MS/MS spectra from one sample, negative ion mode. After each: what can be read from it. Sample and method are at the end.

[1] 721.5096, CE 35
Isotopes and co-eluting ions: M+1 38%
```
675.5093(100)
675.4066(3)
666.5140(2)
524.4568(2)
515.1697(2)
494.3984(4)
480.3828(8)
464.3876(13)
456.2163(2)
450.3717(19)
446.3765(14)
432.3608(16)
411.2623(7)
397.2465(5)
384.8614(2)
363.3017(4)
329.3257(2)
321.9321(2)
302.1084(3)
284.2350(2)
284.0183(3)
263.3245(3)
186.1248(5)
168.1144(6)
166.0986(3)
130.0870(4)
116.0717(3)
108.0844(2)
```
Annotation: Tentative composition C39H69N4O8-. Elutes at 3.6 min.

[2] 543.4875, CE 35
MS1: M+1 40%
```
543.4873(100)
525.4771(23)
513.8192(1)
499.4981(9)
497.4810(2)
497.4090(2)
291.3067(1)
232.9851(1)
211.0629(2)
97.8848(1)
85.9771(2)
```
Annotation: Formula candidates: C35H63N2O2- (59% of fragment height). If C35H63N2O2-: assigned ions: 525.4771 C35H61N2O-, 499.4981 C34H63N2-, 497.4810 C34H61N2-. Mass differences fit H2O to 525.4771, CO2 to 499.4981. Elutes at 3.6 min.

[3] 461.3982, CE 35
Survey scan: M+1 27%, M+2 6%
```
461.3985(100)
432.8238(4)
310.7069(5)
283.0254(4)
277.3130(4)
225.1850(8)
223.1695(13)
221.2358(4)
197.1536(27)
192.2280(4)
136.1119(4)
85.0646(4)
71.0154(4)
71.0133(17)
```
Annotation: Formula candidates: C30H53O3- (46% of fragment height). Top candidate: [M-H]- of C30H54O3. If C30H53O3-: main product ions: 225.1850 C14H25O2-, 223.1695 C14H23O2-, 197.1536 C12H21O2-, 85.0646 C5H9O-, 71.0133 C3H3O2-. Elutes at 3.6 min.

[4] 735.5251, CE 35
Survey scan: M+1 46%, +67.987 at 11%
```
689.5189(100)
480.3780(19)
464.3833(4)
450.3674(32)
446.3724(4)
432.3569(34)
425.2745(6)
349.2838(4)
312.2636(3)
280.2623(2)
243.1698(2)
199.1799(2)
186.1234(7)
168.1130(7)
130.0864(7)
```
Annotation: Tentative composition C40H71N4O8-. Confidence 0.67. Elutes at 3.7 min.
Assigned peaks: 130.0864 C6H12NO2- | 168.1130 C8H14N3O- | 186.1234 C8H16N3O2- | 425.2745 C21H37N4O5- | 432.3569 C26H46N3O2- | 446.3724 C27H48N3O2- | 450.3674 C26H48N3O3- | 480.3780 C27H50N3O4- | 689.5189 C39H69N4O6- loss of CH2O2

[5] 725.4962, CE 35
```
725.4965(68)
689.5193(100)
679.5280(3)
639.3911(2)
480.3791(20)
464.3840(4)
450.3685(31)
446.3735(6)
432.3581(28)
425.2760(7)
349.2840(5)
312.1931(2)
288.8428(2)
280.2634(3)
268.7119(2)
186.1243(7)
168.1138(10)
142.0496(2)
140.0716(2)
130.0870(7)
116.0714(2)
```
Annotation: Mass differences fit HCl to 689.5193. Elutes at 3.7 min.

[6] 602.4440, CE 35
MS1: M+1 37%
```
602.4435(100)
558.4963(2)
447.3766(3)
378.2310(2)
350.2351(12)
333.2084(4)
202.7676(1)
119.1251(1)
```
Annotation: [M-H]- of C33H65NO6S; a weak lead is CCCCCCCCC=CCCCCC(O)C(=O)NC(CS(=O)(=O)O)C(O)CCCCCCCCCCCCCC or something close to it. Class: Fatty Acyls. Confidence 0.59. Elutes at 3.7 min.
Assigned peaks: 333.2084 C17H33O4S- | 350.2351 C17H36NO4S- | 378.2310 C18H36NO5S- | 602.4435 precursor
Possible structures for C33H65NO6S [M-H]- (probability): CCCCCCCCC=CCCCCC(O)C(=O)NC(CS(=O)(=O)O)C(O)CCCCCCCCCCCCCC 0.40 | none of these 0.60

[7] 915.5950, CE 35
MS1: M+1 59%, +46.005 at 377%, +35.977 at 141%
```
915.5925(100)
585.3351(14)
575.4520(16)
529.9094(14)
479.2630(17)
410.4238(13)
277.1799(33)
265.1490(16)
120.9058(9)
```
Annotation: [M-H]- of C56H84O10; best candidate, uncertain: CC(C)(C)c1cc(CCC(=O)OCC(CO)(COC(=O)CCc2cc(C(C)(C)C)c(O)c(C(C)(C)C)c2)COC(=O)CCc2cc(C(C)(C)C)c(O)c(C(C)(C)C)c2)cc(C(C)(C)C)c1O. Elutes at 3.7 min.

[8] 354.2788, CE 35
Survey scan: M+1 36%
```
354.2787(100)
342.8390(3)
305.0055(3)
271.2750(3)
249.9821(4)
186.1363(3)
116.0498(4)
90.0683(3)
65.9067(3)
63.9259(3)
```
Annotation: Ion formula C24H36NO-; adduct and structure open. A better scan would help confirm this. Elutes at 3.7 min.

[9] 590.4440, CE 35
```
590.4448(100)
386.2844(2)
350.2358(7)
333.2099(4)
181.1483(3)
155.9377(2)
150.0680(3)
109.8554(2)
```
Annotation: Tentative composition C32H64NO6S-. Confidence 0.55. Elutes at 3.7 min.
Assigned peaks: 150.0680 C9H10O2-• | 350.2358 C17H36NO4S- | 590.4448 precursor
Possible structures for C32H65NO6S [M-H]- (probability): CC(C)CCCCCCCCCCCC(O)C(CS(=O)(=O)O)NC(=O)C(O)CCCCCCCCCCC(C)C 0.22 | CCCCCCCCCCCCCCC(O)C(CS(=O)(=O)O)NC(=O)C(O)CCCCCCCCCCCCC 0.05 | none of these 0.73

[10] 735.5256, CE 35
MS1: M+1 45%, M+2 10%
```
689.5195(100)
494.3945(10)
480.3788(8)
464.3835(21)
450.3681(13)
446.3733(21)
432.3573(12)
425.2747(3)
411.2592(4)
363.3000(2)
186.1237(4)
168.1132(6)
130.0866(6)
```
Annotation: Tentative composition C40H71N4O8-. Confidence 0.67. Elutes at 3.7 min.
Assigned peaks: 130.0866 C6H12NO2- | 168.1132 C8H14N3O- | 186.1237 C8H16N3O2- | 432.3573 C26H46N3O2- | 446.3733 C27H48N3O2- | 450.3681 C26H48N3O3- | 464.3835 C27H50N3O3- | 480.3788 C27H50N3O4- | 494.3945 C28H52N3O4- | 689.5195 C39H69N4O6- loss of CH2O2

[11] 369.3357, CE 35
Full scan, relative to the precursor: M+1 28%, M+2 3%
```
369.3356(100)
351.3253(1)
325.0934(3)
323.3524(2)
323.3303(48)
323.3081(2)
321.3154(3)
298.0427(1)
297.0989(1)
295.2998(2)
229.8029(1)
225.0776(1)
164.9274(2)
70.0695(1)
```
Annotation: Ion formula C23H45O3-; adduct and structure open. Class: Fatty Acyls. A better scan would help confirm this. Confidence 0.91. Elutes at 3.7 min.
Assigned peaks: 321.3154 C22H41O- loss of CH4O2 | 323.3303 C22H43O- loss of CH2O2 | 369.3356 precursor

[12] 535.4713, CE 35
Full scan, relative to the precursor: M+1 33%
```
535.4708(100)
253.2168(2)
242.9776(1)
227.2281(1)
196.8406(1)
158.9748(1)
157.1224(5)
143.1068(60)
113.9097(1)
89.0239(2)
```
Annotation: [M-H]- of C34H64O4; probably 9-octanoyloxyhexacos-15-enoic acid, CCCCCCCCCCC=CCCCCCC(CCCCCCCC(=O)O)OC(=O)CCCCCCC or a near isomer. Class: Fatty Acyls. Confidence 0.74. Elutes at 3.7 min.
Assigned peaks: 143.1068 C8H15O2- | 157.1224 C9H17O2- | 535.4708 precursor
Possible structures for C34H64O4 [M-H]- (probability): 9-octanoyloxyhexacos-15-enoic acid, CCCCCCCCCCC=CCCCCCC(CCCCCCCC(=O)O)OC(=O)CCCCCCC 0.74 | none of these 0.26

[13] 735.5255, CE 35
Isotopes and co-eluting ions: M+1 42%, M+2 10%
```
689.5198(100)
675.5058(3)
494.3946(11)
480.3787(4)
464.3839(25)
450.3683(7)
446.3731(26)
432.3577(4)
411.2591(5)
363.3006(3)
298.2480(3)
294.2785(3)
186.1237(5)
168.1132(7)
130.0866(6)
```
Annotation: Formula candidates: C40H71N4O8- (97% of fragment height). If C40H71N4O8-: assigned ions: 689.5198 C39H69N4O6-, 494.3946 C28H52N3O4-, 464.3839 C27H50N3O3-, 450.3683 C26H48N3O3-, 446.3731 C27H48N3O2-, 432.3577 C26H46N3O2-, 411.2591 C20H35N4O5-, 186.1237 C8H16N3O2-, 168.1132 C8H14N3O-, 130.0866 C6H12NO2-. Mass differences fit CH2O2 to 689.5198. Elutes at 3.8 min.

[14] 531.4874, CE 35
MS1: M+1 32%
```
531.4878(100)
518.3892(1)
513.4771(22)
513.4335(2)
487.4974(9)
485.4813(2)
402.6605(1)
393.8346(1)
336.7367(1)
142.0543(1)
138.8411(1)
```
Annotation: Tentative composition C34H63N2O2-. Confidence 0.64. Elutes at 3.8 min.
Assigned peaks: 485.4813 C33H61N2- loss of CH2O2 | 487.4974 C33H63N2- loss of CO2 | 513.4771 C34H61N2O- loss of H2O | 531.4878 precursor

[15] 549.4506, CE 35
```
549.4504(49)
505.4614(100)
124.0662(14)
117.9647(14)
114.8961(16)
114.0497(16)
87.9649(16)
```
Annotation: Tentative composition C34H61O5-. A better scan would help confirm this. Confidence 0.80. Elutes at 3.8 min.
Assigned peaks: 505.4614 C33H61O3- loss of CO2 | 549.4504 precursor

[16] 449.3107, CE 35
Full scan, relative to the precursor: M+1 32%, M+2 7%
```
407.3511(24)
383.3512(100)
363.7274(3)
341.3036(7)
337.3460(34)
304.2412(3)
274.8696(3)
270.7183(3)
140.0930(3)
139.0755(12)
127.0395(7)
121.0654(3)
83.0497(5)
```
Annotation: Not annotated. Elutes at 3.8 min.

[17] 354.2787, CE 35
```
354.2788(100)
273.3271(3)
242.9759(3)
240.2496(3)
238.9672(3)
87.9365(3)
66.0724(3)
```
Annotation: Ion formula C24H36NO-; adduct and structure open. A better scan would help confirm this. Elutes at 3.8 min.

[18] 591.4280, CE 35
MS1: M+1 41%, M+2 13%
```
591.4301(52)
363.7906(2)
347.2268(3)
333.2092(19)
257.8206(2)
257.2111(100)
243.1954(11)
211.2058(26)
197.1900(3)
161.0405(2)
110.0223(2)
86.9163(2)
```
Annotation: Formula candidates: C32H63O7S- (73% of fragment height). If C32H63O7S-: assigned ions: 333.2092 C17H33O4S-, 257.2111 C15H29O3-, 243.1954 C14H27O3-, 211.2058 C14H27O-. Elutes at 3.8 min.

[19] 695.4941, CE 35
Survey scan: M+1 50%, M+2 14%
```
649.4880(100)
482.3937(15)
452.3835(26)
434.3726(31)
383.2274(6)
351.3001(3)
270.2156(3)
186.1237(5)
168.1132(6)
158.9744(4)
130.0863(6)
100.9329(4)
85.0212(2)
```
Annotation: Tentative composition C37H67N4O8-. Confidence 0.62. Elutes at 3.8 min.
Assigned peaks: 130.0863 C6H12NO2- | 168.1132 C8H14N3O- | 186.1237 C8H16N3O2- | 383.2274 C18H31N4O5- | 434.3726 C26H48N3O2- | 452.3835 C26H50N3O3- | 482.3937 C27H52N3O4- | 649.4880 C36H65N4O6- loss of CH2O2

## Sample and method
Sample origin: Homo sapiens
Acquired on: Obitrap ID-X Tribrid
Run details: clinical group: deceased body donor; material: tibial bone; time: 872 days post-mortem; decomposition stage: Skeletonised; method: HILIC, negative ESI, metabolomics
Data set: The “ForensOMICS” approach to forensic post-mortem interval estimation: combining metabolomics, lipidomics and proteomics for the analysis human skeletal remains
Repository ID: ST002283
